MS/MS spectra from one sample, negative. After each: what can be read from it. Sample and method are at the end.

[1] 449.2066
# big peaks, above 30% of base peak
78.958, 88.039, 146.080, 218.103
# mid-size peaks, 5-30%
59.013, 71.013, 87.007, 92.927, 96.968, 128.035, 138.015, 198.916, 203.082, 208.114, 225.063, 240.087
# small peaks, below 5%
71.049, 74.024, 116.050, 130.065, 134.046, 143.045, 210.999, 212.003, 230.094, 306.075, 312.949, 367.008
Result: Fragments with one fitting formula: 128.035 C5H6NO3-, 88.039 C3H6NO2-, 87.007 C3H3O3-, 71.013 C3H3O2-, 59.013 C2H3O2-.

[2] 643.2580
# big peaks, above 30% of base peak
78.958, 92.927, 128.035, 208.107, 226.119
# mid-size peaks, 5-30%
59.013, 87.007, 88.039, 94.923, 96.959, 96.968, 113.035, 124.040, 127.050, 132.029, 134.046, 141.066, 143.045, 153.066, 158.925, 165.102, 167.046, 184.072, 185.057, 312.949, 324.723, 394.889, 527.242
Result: Fragments with one fitting formula: 165.102 C9H13N2O-, 153.066 C7H9N2O2-, 143.045 C5H7N2O3-, 141.066 C6H9N2O2-, 128.035 C5H6NO3-, 127.050 C5H7N2O2-, 113.035 C4H5N2O2-, 88.039 C3H6NO2-, 87.007 C3H3O3-, 59.013 C2H3O2-.

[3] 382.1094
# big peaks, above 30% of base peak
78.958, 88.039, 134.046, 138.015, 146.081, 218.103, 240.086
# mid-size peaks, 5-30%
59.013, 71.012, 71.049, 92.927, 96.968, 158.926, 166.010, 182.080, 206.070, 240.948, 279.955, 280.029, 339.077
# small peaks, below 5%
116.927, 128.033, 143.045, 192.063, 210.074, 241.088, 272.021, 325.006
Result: Fragments with one fitting formula: 146.081 C6H12NO3-, 88.039 C3H6NO2-.

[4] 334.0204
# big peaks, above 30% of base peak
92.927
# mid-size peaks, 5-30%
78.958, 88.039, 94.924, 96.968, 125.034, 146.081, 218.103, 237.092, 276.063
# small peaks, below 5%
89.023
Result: Fragments with one fitting formula: 125.034 C5H5N2O2-, 88.039 C3H6NO2-.

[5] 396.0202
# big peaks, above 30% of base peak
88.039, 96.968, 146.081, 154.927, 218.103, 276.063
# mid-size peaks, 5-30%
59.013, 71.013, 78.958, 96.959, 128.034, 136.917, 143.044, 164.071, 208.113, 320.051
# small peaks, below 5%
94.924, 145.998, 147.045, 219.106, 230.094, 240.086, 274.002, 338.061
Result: Fragments with one fitting formula: 146.081 C6H12NO3-, 143.044 C5H7N2O3-, 128.034 C5H6NO3-, 88.039 C3H6NO2-.

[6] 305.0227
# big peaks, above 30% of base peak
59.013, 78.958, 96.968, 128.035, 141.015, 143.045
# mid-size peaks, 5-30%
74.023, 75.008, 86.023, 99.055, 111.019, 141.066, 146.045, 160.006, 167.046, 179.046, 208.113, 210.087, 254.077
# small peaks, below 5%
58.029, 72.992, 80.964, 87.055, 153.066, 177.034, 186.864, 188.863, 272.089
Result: Fragments with one fitting formula: 111.019 C4H3N2O2-, 99.055 C4H7N2O-, 86.023 C3H4NO2-, 75.008 C2H3O3-, 74.023 C2H4NO2-.

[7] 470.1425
# big peaks, above 30% of base peak
78.958, 120.045 [C7H6NO-], 164.035 [C8H6NO3-], 176.056 [C7H6N5O-], 249.089, 293.075 [C13H13N2O6-]
# mid-size peaks, 5-30%
59.013 [C2H3O2-], 87.007 [C3H3O3-], 92.049 [C6H6N-], 92.927, 94.924, 96.959, 96.969, 128.034 [C5H6NO3-], 133.052 [C6H5N4-], 134.046, 163.052, 203.082, 205.097 [C11H13N2O2-], 208.114, 225.064, 230.094 [C14H14O3-•], 231.078 [C15H9N3-•], 260.889, 275.066, 294.080, 328.059
# small peaks, below 5%
213.067
Result: [M-H]- of C20H21N7O7; best candidate, uncertain: 10-Formyldihydrofolate, Nc1nc2c(c(=O)[nH]1)N=C(CN(C=O)c1ccc(C(=O)NC(CCC(=O)O)C(=O)O)cc1)CN2. Likely class: Carboxylic acids and derivatives. Estimated probability 0.52.
Structure candidates for C20H21N7O7 [M-H]-, most likely first: 10-Formyldihydrofolate, Nc1nc2c(c(=O)[nH]1)N=C(CN(C=O)c1ccc(C(=O)NC(CCC(=O)O)C(=O)O)cc1)CN2 (0.52); other (0.48)

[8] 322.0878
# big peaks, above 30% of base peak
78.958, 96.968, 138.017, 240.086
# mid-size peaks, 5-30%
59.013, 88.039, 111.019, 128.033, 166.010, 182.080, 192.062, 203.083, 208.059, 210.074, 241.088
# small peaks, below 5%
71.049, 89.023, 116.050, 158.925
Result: Fragments with one fitting formula: 111.019 C4H3N2O2-, 88.039 C3H6NO2-.

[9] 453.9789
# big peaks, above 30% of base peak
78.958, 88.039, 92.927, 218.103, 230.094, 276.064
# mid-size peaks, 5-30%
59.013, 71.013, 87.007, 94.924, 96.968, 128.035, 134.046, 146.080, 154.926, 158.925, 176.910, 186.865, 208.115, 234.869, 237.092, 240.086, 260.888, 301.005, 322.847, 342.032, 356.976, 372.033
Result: Fragments with one fitting formula: 128.035 C5H6NO3-, 88.039 C3H6NO2-, 87.007 C3H3O3-, 71.013 C3H3O2-, 59.013 C2H3O2-.

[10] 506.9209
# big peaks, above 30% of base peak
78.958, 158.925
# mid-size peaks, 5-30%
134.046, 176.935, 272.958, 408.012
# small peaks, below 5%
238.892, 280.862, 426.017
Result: Reads as inorganic or metal-containing ion. Estimated probability 0.80.

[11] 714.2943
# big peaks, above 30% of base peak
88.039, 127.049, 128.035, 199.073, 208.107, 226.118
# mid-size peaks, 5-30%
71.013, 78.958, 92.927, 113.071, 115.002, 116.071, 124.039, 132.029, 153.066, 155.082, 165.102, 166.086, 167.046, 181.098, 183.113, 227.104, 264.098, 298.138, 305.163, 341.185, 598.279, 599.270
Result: Fragments with one fitting formula: 165.102 C9H13N2O-, 155.082 C7H11N2O2-, 153.066 C7H9N2O2-, 128.035 C5H6NO3-, 116.071 C5H10NO2-, 113.071 C5H9N2O-, 88.039 C3H6NO2-.

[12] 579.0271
# big peaks, above 30% of base peak
78.958 [O3P-], 88.039 [C3H6NO2-], 111.019 [C4H3N2O2-], 158.925, 218.103
# mid-size peaks, 5-30%
71.013 [C3H3O2-], 92.927, 96.959, 96.968 [H2O4P-], 134.046 [C4H8NO4-], 146.081 [C6H12NO3-], 254.992, 272.959, 305.019, 322.847, 323.028 [C7H17O10P2-], 338.061 [C11H17NO9P-], 342.032, 384.987, 402.990, 459.195
# small peaks, below 5%
116.927, 192.992, 219.106, 240.086 [C11H14NO5-], 320.050 [C11H15NO8P-], 360.036
Result: [M-H]- of C15H22N2O18P2; a weak lead is Uridine 5'-diphosphoglucuronic acid, O=C(O)C1OC(OP(=O)(O)OP(=O)(O)OCC2OC(n3ccc(=O)[nH]c3=O)C(O)C2O)C(O)C(O)C1O or something close to it. Estimated probability 0.68.
Structure candidates for C15H22N2O18P2 [M-H]-, most likely first: Uridine 5'-diphosphoglucuronic acid, O=C(O)C1OC(OP(=O)(O)OP(=O)(O)OCC2OC(n3ccc(=O)[nH]c3=O)C(O)C2O)C(O)C(O)C1O (0.14); O=CC(O)C(O)C(O)C(O)C(=O)OP(=O)(OCC1OC(n2ccc(=O)[nH]c2=O)C(O)C1O)OP(=O)(O)O (0.03); other (0.83)

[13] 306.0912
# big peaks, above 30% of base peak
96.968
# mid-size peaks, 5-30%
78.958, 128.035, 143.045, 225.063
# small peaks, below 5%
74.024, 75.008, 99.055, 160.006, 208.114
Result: Fragments with one fitting formula: 143.045 C5H7N2O3-, 128.035 C5H6NO3-.

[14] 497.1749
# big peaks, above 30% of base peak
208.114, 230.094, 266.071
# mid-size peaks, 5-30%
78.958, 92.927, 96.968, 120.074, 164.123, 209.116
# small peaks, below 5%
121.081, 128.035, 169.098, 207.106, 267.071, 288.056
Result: Reads as metal adduct ion. Estimated probability 0.55.

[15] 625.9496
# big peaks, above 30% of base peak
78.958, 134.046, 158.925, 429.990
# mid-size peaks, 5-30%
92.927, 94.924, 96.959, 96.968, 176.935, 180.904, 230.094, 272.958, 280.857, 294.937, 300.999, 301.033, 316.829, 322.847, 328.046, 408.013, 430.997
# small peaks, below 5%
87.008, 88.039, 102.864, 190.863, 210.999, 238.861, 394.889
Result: Reads as inorganic or metal-containing ion. Estimated probability 0.65.

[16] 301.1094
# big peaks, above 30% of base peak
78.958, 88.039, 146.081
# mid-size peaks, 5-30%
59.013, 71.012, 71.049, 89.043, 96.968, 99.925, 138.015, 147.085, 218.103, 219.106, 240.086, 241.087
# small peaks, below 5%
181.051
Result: Fragments with one fitting formula: 88.039 C3H6NO2-, 59.013 C2H3O2-.

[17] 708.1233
# big peaks, above 30% of base peak
78.958 [O3P- metaphosphate]
# mid-size peaks, 5-30%
96.968 [H2O4P- dihydrogen phosphate], 134.046, 198.916, 208.037, 210.999, 309.988, 312.948, 339.077, 346.054, 357.092, 708.117 [precursor]
# small peaks, below 5%
88.039, 180.907, 181.027, 282.976, 327.995, 429.990, 441.024, 448.006, 459.037, 577.085
Result: [M+Na-2H]- of C21H35N7O13P2S, probably 3'-Dephosphocoenzyme A, CC(C)(COP(=O)(O)OP(=O)(O)OCC1OC(n2cnc3c(N)ncnc32)C(O)C1O)C(O)C(=O)NCCC(=O)NCCS. Likely class: Purine nucleotides. This ion alone may not settle the call. Estimated probability 0.88.

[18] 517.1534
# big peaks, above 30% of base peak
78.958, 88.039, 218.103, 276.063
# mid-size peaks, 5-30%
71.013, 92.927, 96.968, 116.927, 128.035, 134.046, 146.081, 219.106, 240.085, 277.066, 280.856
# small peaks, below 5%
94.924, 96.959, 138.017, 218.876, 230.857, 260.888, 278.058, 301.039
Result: Fragments with one fitting formula: 146.081 C6H12NO3-, 128.035 C5H6NO3-, 88.039 C3H6NO2-.

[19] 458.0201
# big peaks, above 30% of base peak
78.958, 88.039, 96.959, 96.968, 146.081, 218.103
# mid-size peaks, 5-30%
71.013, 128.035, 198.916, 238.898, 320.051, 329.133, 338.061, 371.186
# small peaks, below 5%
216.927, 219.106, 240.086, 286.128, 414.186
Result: Fragments with one fitting formula: 146.081 C6H12NO3-, 128.035 C5H6NO3-, 88.039 C3H6NO2-.

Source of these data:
Study organism: Rattus norvegicus
Acquired on: Thermo Q Exactive HF-X Orbitrap
Sample metadata: method: negative ion mode, reversed phase HSS T3; chromatography: Reversed phase; ACQUITY UPLC HSS T3 (100 x 2.1mm,1.8um); material: Rat H9C2 cell line
Data set: The metabolic effects of succinylation and desuccinylation of HADHB at lysine 292
Repository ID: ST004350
